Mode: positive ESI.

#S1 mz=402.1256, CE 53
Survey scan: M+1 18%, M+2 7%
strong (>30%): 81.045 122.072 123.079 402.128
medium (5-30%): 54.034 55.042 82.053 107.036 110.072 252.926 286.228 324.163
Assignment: Unknown. Eluted at 12.6 min.

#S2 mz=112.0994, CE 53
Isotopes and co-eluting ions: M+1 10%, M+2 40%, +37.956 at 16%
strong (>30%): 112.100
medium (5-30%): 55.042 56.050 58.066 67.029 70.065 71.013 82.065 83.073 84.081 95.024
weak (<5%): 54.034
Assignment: Unknown. Eluted at 12.6 min.

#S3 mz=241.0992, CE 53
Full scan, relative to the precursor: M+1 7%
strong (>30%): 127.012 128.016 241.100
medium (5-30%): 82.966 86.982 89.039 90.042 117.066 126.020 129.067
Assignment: No annotation. Eluted at 12.6 min.

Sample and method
Organism: Rattus norvegicus
Acquired on: Thermo Q Exactive Orbitrap
Treatment: vehicle (saline)
Material: serum
Health: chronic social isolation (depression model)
Time: 3 weeks treatment
Sample: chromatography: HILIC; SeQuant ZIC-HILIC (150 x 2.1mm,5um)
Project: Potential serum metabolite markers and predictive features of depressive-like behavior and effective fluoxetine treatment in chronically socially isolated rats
